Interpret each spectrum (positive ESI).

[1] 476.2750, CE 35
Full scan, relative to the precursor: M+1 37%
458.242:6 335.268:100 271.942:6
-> The ion is C23H43NO7P+. This scan alone may not settle the call. It comes off at 4417 s.

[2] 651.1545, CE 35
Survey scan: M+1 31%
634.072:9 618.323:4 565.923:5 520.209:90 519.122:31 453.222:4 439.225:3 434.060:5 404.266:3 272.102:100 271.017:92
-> The ion is C29H31O17+. This scan alone may not settle the call. Some main peaks are unassigned, so the spectrum may be mixed. It comes off at 4378 s.

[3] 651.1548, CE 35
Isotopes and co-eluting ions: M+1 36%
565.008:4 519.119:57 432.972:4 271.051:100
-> The ion is C29H31O17+. This scan alone may not settle the call. Some main peaks are unassigned, so the spectrum may be mixed. It comes off at 4382 s.

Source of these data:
Listed for the study as a whole: Petroselinum crispum, blank sample
MS platform: LTQ-FT (Thermo Fisher Scientific)
Sample: organism: Petroselinum crispum; treatment: greenhouse grown, 34S labeled; tissue: shoot; cultivar: Paramount
Title: LC-MS analysis of parsley
